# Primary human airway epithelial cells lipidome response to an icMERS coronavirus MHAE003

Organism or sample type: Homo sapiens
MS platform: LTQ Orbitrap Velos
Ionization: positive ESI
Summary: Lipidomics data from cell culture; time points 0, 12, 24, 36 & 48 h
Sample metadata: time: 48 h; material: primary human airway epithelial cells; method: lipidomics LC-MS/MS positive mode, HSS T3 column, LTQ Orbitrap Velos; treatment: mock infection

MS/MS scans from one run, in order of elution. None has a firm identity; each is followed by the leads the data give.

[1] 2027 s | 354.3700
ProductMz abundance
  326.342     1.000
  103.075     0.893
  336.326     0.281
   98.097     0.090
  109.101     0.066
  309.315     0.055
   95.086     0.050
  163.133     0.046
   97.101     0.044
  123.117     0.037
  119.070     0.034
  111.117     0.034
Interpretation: Low-mass fragments fit 109.101 C8H13+, 98.097 C6H12N+.

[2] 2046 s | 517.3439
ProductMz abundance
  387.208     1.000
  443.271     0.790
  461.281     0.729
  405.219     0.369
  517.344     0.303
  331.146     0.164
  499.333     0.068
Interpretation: Precursor loses C4H8 to 461.281. Candidate ion formulas, none certain: C31H50O4P+ (score 0.28, explains 100%); C30H49N2O3S+ (score 0.23, explains 100%); C33H45N2O3+ (score 0.08, explains 100%).

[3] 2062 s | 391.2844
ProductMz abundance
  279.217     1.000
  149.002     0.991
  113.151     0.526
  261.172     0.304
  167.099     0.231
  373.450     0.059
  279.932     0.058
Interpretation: Tentative composition C24H39O4+. A better scan would help confirm this. Much of the strong signal is not assigned to this ion.

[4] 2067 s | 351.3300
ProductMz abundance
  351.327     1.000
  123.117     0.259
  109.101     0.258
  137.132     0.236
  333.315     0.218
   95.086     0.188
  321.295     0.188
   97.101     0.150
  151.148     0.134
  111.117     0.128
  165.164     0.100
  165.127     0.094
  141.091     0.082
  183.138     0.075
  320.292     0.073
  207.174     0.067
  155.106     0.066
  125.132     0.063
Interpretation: Low-mass fragments fit 151.148 C11H19+, 137.132 C10H17+, 125.132 C9H17+, 123.117 C9H15+, 111.117 C8H15+, 109.101 C8H13+, 97.101 C7H13+, 95.086 C7H11+.

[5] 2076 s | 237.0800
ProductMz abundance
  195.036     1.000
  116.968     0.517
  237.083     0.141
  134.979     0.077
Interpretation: Reads as calcium adduct ion (CaC8H21O3S+). Estimated probability 0.93.

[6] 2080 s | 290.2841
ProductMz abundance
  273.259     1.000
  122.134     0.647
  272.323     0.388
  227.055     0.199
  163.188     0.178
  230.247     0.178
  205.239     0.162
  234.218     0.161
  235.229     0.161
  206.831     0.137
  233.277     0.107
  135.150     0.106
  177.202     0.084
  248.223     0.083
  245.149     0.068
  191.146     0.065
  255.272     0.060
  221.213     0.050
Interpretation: Composition C20H36N+; not identified further. Much of the strong signal is not assigned to this ion.

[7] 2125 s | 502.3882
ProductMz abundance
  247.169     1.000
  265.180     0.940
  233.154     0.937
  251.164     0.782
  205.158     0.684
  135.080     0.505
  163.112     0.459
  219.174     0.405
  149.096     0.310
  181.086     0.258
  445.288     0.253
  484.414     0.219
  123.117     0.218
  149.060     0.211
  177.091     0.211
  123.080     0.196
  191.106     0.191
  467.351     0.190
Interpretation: Precursor loses H2O + NH3 to 467.351. Candidate ion formulas, none certain: C31H52NO4+ (score 0.65, explains 92%). If C31H52NO4+: assigned ions: 467.351 C31H47O3+, 265.180 C16H25O3+, 251.164 C15H23O3+, 247.169 C16H23O2+, 233.154 C15H21O2+, 219.174 C15H23O+, 205.158 C14H21O+, 191.106 C12H15O2+, 181.086 C10H13O3+, 177.091 C11H13O2+, 163.112 C11H15O+, 149.096 C10H13O+, 149.060 C9H9O2+, 135.080 C9H11O+, 123.117 C9H15+, 123.080 C8H11O+.

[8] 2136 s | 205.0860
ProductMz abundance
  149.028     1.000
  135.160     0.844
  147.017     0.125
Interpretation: Tentative composition C12H13O3+. Much of the strong signal is not assigned to this ion.

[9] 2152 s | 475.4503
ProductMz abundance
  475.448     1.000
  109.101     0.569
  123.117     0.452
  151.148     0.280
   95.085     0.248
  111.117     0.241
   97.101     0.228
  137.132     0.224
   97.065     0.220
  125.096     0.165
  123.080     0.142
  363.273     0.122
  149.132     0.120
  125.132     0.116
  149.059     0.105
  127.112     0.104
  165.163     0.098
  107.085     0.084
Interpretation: Candidate ion formulas, none certain: C32H59O2+ (score 0.72, explains 96%). If C32H59O2+: fragment formulas: 165.163 C12H21+, 151.148 C11H19+, 149.132 C11H17+, 137.132 C10H17+, 127.112 C8H15O+, 125.132 C9H17+, 125.096 C8H13O+, 123.117 C9H15+, 123.080 C8H11O+, 111.117 C8H15+, 109.101 C8H13+, 107.085 C8H11+, 97.101 C7H13+, 97.065 C6H9O+, 95.085 C7H11+.

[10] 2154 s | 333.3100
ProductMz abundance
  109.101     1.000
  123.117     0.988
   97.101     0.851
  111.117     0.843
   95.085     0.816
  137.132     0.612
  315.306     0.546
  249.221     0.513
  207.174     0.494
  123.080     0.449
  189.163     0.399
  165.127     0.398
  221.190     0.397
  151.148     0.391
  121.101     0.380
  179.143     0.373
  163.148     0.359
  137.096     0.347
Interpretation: Low-mass fragments fit 123.117 C9H15+, 121.101 C9H13+, 111.117 C8H15+, 109.101 C8H13+, 97.101 C7H13+, 95.085 C7H11+. Candidate ion formulas, none certain: C18H41N2O3+ (score 0.12, explains 72%).

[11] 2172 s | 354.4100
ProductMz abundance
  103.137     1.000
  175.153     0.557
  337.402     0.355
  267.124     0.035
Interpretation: Tentative composition C24H52N+. A better scan would help confirm this. Much of the strong signal is not assigned to this ion.

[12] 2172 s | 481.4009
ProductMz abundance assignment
  310.346     1.000 C21H44N+ loss of C7H9NO4
  123.117     0.957  C9H15+
  425.258     0.845
   95.086     0.538  C7H11+
  140.107     0.485 C8H14NO+
  109.101     0.460  C8H13+
  140.143     0.458 C9H18N+
   97.101     0.414  C7H13+
  311.351     0.287
  123.042     0.240
  138.128     0.230 C9H16N+
  215.141     0.218
  111.117     0.215  C8H15+
  126.092     0.214 C7H12NO+
  462.429     0.206
  123.081     0.197 C8H11O+
  121.101     0.195  C9H13+
  149.060     0.191 C9H9O2+
Interpretation: Tentative composition C28H53N2O4+. Estimated probability 0.51.

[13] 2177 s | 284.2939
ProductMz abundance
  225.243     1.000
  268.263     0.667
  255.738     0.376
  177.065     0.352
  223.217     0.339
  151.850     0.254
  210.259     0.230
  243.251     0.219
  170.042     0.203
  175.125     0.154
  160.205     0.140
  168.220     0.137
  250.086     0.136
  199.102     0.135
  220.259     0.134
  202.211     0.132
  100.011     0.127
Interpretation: Composition C18H38NO+; not identified further. Much of the strong signal is not assigned to this ion.

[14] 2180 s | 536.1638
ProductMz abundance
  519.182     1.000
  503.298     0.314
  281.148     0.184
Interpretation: Likely siloxane background ion. A better scan would help confirm this. Estimated probability 0.93.

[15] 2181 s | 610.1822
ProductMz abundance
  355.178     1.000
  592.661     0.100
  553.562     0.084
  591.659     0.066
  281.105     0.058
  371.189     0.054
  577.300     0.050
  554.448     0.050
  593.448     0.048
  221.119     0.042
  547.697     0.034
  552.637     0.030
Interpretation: Likely siloxane background ion. A better scan would help confirm this. Estimated probability 0.93.

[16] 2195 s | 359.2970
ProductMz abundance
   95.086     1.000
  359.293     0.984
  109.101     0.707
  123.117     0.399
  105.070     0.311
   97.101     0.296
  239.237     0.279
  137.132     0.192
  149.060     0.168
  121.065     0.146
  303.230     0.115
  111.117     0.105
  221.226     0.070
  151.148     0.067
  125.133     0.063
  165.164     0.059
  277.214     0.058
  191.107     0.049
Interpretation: Low-mass fragments fit 151.148 C11H19+, 137.132 C10H17+, 125.133 C9H17+, 123.117 C9H15+, 111.117 C8H15+, 109.101 C8H13+, 105.070 C8H9+, 97.101 C7H13+, 95.086 C7H11+. Candidate ion formulas, none certain: C21H43O2S+ (score 0.09, explains 88%).

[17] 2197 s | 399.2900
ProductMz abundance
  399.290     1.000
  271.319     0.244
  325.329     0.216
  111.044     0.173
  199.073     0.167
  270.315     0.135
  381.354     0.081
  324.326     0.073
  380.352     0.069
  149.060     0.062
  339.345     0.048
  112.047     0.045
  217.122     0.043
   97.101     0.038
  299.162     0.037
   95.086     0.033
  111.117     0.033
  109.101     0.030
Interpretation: Low-mass fragments fit 111.117 C8H15+, 109.101 C8H13+, 97.101 C7H13+, 95.086 C7H11+.

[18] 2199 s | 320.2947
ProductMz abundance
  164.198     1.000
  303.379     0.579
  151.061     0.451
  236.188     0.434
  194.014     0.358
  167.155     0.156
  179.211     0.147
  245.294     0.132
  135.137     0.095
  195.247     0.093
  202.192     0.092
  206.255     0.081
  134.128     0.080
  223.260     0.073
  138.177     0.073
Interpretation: Not annotated.

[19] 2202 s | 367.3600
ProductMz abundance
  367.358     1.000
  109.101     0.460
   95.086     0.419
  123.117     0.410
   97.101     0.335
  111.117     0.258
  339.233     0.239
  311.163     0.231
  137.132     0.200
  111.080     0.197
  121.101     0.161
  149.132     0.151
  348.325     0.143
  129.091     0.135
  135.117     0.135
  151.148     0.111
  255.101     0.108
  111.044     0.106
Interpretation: Low-mass fragments fit 151.148 C11H19+, 149.132 C11H17+, 137.132 C10H17+, 135.117 C10H15+, 123.117 C9H15+, 121.101 C9H13+, 111.117 C8H15+, 109.101 C8H13+, 97.101 C7H13+, 95.086 C7H11+.

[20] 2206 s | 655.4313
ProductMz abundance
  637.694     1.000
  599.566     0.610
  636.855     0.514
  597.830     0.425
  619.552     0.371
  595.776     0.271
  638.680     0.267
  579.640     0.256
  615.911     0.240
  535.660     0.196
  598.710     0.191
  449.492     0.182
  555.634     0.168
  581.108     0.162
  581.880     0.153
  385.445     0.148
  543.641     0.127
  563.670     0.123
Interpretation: Tentative composition C38H59N2O7+. Another ion of the same compound would help confirm this. Much of the strong signal is not assigned to this ion.

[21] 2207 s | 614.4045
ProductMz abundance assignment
   91.054     1.000   C7H7+
  129.054     0.227 C6H9O3+
  111.044     0.155 C6H7O2+
  105.033     0.135  C7H5O+
  385.295     0.085 C22H41O5+
  239.237     0.056 C16H31O+
  475.397     0.038
  140.143     0.035
Interpretation: C36H56NO7+; most likely C36H52O7 as [M+NH4]+. No structure assigned. Estimated probability 0.86.
Candidates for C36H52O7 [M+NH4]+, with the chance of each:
CCCCCCCCCCCCCCCC(=O)OCC(O)C1OC(c2ccccc2)OC2COC(c3ccccc3)OC21 (18%)
CC(C)CCCCCCCCCCCCC(=O)OCC(O)C1OC(c2ccccc2)OC2COC(c3ccccc3)OC21 (10%)
not listed (72%)

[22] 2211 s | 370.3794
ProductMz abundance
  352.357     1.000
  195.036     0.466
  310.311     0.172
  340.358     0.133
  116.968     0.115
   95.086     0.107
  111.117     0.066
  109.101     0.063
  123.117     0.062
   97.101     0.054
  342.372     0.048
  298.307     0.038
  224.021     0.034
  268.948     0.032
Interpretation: Low-mass fragments fit 123.117 C9H15+, 111.117 C8H15+, 109.101 C8H13+, 97.101 C7H13+, 95.086 C7H11+.

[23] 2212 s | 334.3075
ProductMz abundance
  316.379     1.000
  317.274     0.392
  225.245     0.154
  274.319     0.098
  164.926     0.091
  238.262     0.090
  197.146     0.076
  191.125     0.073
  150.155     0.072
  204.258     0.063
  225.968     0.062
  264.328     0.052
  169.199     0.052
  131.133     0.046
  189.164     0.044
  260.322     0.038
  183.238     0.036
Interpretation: Tentative composition C22H40NO+. A better scan would help confirm this. Much of the strong signal is not assigned to this ion.

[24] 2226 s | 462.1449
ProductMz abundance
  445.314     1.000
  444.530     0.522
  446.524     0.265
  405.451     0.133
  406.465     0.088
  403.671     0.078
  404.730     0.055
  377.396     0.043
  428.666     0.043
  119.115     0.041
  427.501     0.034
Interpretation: Tentative composition C22H30ClNNaO4S+. A better scan would help confirm this. Much of the strong signal is not assigned to this ion.

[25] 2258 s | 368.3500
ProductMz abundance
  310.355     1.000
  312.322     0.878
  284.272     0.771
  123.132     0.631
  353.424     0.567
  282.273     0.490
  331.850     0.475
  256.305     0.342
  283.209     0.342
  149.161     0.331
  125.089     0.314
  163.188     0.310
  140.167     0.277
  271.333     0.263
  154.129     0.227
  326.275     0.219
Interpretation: Tentative composition C23H46NO2+. A better scan would help confirm this. Much of the strong signal is not assigned to this ion.
